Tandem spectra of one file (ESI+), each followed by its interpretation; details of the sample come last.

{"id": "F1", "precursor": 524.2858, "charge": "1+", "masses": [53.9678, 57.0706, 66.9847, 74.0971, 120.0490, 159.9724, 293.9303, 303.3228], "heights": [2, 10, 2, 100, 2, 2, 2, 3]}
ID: Ion formula probably C27H42NO9+. A better scan would help confirm this. Confidence 0.70. RT 353 s.
Peak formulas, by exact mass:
  57.0706 C4H9+
  74.0971 C4H12N+

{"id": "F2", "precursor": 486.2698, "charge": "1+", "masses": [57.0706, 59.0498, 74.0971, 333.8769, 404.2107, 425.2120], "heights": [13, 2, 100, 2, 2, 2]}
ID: Low-mass fragments fit 74.0971 C4H12N+. Candidate ion formulas, none certain: C24H40NO9+ (52% of fragment height). RT 373 s.

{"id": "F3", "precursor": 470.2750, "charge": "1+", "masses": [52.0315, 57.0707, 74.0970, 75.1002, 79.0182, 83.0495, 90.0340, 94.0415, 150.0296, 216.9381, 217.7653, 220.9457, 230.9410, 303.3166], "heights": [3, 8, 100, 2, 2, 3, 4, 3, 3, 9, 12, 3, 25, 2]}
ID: Low-mass fragments fit 74.0970 C4H12N+. Candidate ion formulas, none certain: C24H40NO8+ (42% of fragment height). RT 403 s.

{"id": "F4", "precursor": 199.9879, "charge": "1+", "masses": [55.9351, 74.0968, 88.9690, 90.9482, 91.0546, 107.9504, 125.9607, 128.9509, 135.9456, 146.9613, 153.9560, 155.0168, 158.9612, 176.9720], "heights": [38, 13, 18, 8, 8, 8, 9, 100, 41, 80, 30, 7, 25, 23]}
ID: Likely inorganic or metal-containing ion. Confidence 0.80. RT 402 s.

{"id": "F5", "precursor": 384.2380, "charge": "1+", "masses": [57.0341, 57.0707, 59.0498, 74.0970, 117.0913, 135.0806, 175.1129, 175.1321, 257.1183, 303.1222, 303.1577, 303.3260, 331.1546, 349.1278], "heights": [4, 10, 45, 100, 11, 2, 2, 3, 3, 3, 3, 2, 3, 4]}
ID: Ion formula probably C20H34NO6+. Confidence 0.50. RT 323 s.
Peak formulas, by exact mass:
  57.0341 C3H5O+
  57.0707 C4H9+
  59.0498 C3H7O+
  74.0970 C4H12N+
  117.0913 C6H13O2+

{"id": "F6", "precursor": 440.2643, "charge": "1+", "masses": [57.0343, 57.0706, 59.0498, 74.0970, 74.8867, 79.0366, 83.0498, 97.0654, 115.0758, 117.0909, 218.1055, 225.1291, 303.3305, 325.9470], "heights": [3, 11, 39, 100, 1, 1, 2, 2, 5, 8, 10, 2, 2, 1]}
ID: Ion formula probably C23H38NO7+. This ion alone may not settle the call. Confidence 0.81. RT 382 s.
Peak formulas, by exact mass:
  57.0706 C4H9+
  59.0498 C3H7O+
  74.0970 C4H12N+
  115.0758 C6H11O2+
  117.0909 C6H13O2+

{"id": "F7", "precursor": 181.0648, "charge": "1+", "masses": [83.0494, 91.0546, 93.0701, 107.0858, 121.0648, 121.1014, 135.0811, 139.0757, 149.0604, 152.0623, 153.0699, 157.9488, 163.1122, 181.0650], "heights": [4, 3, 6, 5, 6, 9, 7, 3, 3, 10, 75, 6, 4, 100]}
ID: Ion formula C13H9O+; adduct and structure open. A better scan would help confirm this. Confidence 0.97. RT 342 s.
Peak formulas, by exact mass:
  152.0623 C12H8+•
  153.0699 C12H9+ loss of CO
  181.0650 C13H9O+ precursor
Chance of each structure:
  0.25 Fluorenone, O=C1c2ccccc2-c2ccccc21 as [M+H]+
  0.04 4-phenylbenzoic-acid, O=C(O)c1ccc(-c2ccccc2)cc1 as [M+H-H2O]+
  0.03 2-phenylbenzoic acid, O=C(O)c1ccccc1-c1ccccc1 as [M+H-H2O]+
  0.03 Phenalen-1-one, O=C1C=Cc2cccc3cccc1c23 as [M+H]+
  0.65 other

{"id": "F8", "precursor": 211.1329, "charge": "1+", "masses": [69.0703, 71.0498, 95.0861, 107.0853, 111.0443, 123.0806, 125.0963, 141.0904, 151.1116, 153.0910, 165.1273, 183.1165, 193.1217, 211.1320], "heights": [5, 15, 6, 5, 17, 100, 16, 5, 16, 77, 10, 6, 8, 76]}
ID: Neutral losses: CH2O2 to 165.1273, C2H4O2 to 151.1116. Low-mass fragments fit 125.0963 C8H13O+, 123.0806 C8H11O+, 111.0443 C6H7O2+, 95.0861 C7H11+, 71.0498 C4H7O+, 69.0703 C5H9+. RT 368 s.

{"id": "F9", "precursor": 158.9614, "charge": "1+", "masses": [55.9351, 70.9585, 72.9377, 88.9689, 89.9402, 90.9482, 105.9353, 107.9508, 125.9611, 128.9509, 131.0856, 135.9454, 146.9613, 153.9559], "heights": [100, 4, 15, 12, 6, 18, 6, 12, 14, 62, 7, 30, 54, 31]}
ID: Likely inorganic or metal-containing ion. Confidence 0.80. RT 406 s.

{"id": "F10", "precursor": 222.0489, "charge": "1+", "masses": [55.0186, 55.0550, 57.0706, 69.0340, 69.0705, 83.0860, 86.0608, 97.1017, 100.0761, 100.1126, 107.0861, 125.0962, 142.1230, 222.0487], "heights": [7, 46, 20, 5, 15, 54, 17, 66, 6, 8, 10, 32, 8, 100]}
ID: Ion formula probably C8H17BrNO+. Confidence 0.65. RT 375 s.
Peak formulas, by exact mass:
  55.0186 C3H3O+ loss of C5H14BrN
  55.0550 C4H7+ loss of C4H10BrNO
  57.0706 C4H9+ loss of C4H8BrNO
  69.0340 C4H5O+ loss of C4H12BrN
  69.0705 C5H9+ loss of C3H8BrNO
  83.0860 C6H11+ loss of C2H6BrNO
  86.0608 C4H8NO+ loss of C4H9Br
  97.1017 C7H13+ loss of CH4BrNO
  100.0761 C5H10NO+ loss of C3H7Br
  100.1126 C6H14N+ loss of C2H3BrO
  107.0861 C8H11+ loss of H6BrNO
  142.1230 C8H16NO+ loss of HBr
  222.0487 C8H17BrNO+ precursor
Chance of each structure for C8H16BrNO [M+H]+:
  0.06 CCCCCC(Br)CC(N)=O (in silico)
  0.04 8-bromooctanamide, NC(=O)CCCCCCCBr
  0.90 other

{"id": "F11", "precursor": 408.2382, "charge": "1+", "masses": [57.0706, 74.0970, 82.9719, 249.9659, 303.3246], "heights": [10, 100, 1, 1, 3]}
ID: Ion formula probably C22H34NO6+. Confidence 0.83. RT 402 s.
Peak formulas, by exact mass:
  57.0706 C4H9+
  74.0970 C4H12N+

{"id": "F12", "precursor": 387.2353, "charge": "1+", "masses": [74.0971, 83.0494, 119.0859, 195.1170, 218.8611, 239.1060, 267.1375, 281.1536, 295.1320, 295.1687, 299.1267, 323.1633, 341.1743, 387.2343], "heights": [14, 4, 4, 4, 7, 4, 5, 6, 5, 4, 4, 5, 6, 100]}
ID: Low-mass fragments fit 119.0859 C9H11+, 83.0494 C5H7O+, 74.0971 C4H12N+. RT 338 s.

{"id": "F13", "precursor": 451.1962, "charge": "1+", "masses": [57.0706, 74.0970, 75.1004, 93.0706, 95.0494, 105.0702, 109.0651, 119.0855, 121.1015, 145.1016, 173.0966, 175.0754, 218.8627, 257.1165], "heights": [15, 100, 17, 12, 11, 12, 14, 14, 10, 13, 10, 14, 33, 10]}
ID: Ion formula probably C23H31O9+. RT 324 s.

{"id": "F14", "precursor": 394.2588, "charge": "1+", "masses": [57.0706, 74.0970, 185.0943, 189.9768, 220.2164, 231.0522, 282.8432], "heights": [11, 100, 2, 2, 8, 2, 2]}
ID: Ion formula probably C22H36NO5+. Confidence 0.87. RT 404 s.
Peak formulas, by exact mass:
  57.0706 C4H9+
  74.0970 C4H12N+

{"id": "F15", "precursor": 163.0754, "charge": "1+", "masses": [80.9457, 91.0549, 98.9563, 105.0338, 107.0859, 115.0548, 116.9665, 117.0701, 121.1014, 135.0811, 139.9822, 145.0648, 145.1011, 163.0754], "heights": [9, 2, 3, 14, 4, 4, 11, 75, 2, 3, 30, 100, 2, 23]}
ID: C10H11O2+; most likely C10H10O2 as [M+H]+. No structure assigned. Confidence 0.79. RT 385 s.
Peak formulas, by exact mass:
  105.0338 C7H5O+ loss of C3H6O
  107.0859 C8H11+ loss of C2O2
  115.0548 C9H7+ loss of CH4O2
  117.0701 C9H9+ loss of CH2O2
  145.0648 C10H9O+ loss of H2O
  163.0754 C10H11O2+ precursor
Chance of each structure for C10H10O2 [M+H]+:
  0.06 Benzoylacetone, CC(=O)CC(=O)c1ccccc1
  0.03 4-oxo-4-phenylbutanal, O=CCCC(=O)c1ccccc1
  0.03 Allyl benzoate, C=CCOC(=O)c1ccccc1
  0.88 other

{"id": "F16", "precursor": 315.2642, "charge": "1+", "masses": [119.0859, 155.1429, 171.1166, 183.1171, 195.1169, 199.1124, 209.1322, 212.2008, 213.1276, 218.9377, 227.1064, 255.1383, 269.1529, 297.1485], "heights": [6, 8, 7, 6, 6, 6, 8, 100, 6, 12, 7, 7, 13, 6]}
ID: C17H35N2O3+; most likely C17H34N2O3 as [M+H]+. No structure assigned. Confidence 0.84. RT 379 s.
Peak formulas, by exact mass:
  119.0859 C9H11+ loss of C8H24N2O3
  155.1429 C10H19O+ loss of C7H16N2O2
  171.1166 C13H15+ loss of C4H20N2O3
  212.2008 C13H26NO+ loss of C4H9NO2
Chance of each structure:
  0.20 2-[3-(decanoylamino)propyl-dimethylazaniumyl]acetate, CCCCCCCCCC(=O)NCCC[N+](C)(C)CC(=O)[O-] as [M+H]+
  0.11 carboxymethyl-[3-(decanoylamino)propyl]-dimethylazanium, CCCCCCCCCC(=O)NCCC[N+](C)(C)CC(=O)O as [M]+
  0.69 other

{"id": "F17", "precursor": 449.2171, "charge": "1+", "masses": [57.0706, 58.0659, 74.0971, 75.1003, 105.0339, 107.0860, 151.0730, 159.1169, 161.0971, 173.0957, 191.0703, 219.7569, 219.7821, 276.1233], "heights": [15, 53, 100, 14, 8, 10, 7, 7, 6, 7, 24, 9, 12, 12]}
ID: Low-mass fragments fit 159.1169 C12H15+, 107.0860 C8H11+, 74.0971 C4H12N+. RT 384 s.

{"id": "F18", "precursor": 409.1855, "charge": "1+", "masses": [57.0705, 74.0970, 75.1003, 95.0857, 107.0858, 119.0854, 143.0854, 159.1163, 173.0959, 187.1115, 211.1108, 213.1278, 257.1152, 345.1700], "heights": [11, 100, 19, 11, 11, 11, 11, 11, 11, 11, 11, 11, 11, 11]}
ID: Ion formula probably C21H29O8+. RT 369 s.

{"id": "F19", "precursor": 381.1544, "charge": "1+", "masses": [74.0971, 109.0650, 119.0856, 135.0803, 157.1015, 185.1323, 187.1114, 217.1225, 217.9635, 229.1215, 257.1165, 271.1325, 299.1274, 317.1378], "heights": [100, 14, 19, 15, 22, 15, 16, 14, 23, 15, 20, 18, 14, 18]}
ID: Ion formula C19H25O8+; adduct and structure open. A better scan would help confirm this. RT 324 s.

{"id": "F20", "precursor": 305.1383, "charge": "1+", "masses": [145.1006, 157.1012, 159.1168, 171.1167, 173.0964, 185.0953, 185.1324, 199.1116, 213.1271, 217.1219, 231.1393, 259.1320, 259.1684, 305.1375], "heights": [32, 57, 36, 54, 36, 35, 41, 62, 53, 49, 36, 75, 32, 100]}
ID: Neutral losses: C2H2O3 to 231.1393, C5H8O4 to 173.0964. Low-mass fragments fit 173.0964 C12H13O+. RT 329 s.

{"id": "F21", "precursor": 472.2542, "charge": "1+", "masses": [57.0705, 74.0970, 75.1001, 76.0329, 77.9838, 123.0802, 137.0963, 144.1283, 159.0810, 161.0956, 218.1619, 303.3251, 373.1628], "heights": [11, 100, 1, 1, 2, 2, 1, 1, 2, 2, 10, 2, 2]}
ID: Low-mass fragments fit 74.0970 C4H12N+, 57.0705 C4H9+. RT 332 s.

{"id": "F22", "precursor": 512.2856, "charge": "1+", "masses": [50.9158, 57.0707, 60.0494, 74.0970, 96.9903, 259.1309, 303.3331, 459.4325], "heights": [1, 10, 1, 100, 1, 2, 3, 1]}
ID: Ion formula probably C26H42NO9+. This ion alone may not settle the call. Confidence 0.87. RT 336 s.
Peak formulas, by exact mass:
  57.0707 C4H9+
  74.0970 C4H12N+

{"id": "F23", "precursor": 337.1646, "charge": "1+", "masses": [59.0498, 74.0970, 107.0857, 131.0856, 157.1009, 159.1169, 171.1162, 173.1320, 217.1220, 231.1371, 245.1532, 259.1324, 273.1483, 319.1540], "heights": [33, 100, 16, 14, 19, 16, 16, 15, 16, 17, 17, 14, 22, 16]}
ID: C18H25O6+; most likely C18H24O6 as [M+H]+. No structure assigned. Confidence 0.93. RT 405 s.
Peak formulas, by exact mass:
  59.0498 C3H7O+
  107.0857 C8H11+
  131.0856 C10H11+
  157.1009 C12H13+ loss of C6H12O6
  159.1169 C12H15+ loss of C6H10O6

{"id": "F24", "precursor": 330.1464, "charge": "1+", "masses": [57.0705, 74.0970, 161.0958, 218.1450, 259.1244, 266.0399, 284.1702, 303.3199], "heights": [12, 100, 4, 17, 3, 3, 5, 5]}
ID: Low-mass fragments fit 74.0970 C4H12N+, 57.0705 C4H9+. RT 391 s.

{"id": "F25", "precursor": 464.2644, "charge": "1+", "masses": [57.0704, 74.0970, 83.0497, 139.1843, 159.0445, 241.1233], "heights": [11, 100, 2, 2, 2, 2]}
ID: Low-mass fragments fit 74.0970 C4H12N+, 57.0704 C4H9+. Candidate ion formulas, none certain: C25H38NO7+ (93% of fragment height). RT 365 s.

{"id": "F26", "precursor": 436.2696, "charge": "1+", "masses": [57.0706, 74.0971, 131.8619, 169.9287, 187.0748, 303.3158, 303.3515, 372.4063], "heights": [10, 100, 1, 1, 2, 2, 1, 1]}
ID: Low-mass fragments fit 74.0971 C4H12N+. Candidate ion formulas, none certain: C24H38NO6+ (48% of fragment height). RT 377 s.

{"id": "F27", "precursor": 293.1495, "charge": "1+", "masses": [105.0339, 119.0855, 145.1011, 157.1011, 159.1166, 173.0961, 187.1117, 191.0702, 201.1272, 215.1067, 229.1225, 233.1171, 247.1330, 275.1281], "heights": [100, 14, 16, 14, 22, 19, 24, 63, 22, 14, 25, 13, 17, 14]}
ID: Ion formula probably C15H21N2O4+. This spectrum alone may not be enough to confirm it. Confidence 0.58. RT 339 s.
Peak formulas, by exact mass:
  105.0339 C7H5O+ loss of C8H16N2O3
  119.0855 C9H11+ loss of C6H10N2O4
  145.1011 C11H13+ loss of C4H8N2O4
  157.1011 C12H13+ loss of C3H8N2O4
  159.1166 C12H15+ loss of C3H6N2O4
  173.0961 C12H13O+ loss of C3H8N2O3
  187.1117 C13H15O+ loss of C2H6N2O3
  191.0702 C11H11O3+ loss of C4H10N2O
  201.1272 C14H17O+ loss of CH4N2O3
  215.1067 C14H15O2+ loss of CH6N2O2
  233.1171 C14H17O3+ loss of CH4N2O

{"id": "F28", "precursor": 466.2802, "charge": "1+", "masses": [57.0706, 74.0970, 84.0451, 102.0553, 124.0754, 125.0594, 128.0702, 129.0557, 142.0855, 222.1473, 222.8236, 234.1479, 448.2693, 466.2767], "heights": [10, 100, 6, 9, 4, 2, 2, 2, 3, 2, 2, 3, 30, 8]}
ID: Ion formula probably C25H40NO7+. Confidence 0.67. RT 376 s.
Peak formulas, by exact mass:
  57.0706 C4H9+
  74.0970 C4H12N+
  84.0451 C4H6NO+
  102.0553 C4H8NO2+
  124.0754 C7H10NO+
  466.2767 C25H40NO7+ precursor

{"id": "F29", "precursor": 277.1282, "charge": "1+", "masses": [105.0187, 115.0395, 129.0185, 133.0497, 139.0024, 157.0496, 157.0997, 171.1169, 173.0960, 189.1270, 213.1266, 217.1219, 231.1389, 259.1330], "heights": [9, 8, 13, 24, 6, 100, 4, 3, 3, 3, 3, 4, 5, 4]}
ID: Tentatively Triethyl citrate, CCOC(=O)CC(O)(CC(=O)OCC)C(=O)OCC (C12H20O7, [M+H]+). Confidence 0.63. RT 359 s.
Peak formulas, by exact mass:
  105.0187 C3H5O4+ loss of C9H16O3
  115.0395 C5H7O3+ loss of C7H14O4
  129.0185 C5H5O4+ loss of C7H16O3
  133.0497 C5H9O4+ loss of C7H12O3
  157.0496 C7H9O4+ loss of C5H12O3
Chance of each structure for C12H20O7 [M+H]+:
  0.63 Triethyl citrate, CCOC(=O)CC(O)(CC(=O)OCC)C(=O)OCC
  0.37 other

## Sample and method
Source given for the study: environmental samples
Acquired on: Q Exactive
Material: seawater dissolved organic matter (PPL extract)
Setting: CTD cast seawater
Method: LC-MS/MS positive mode, Q Exactive
Title: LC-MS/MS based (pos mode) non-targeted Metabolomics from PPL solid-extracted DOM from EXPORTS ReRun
Tags: dom, EXPORTS, Marine Metabolomics
Accession: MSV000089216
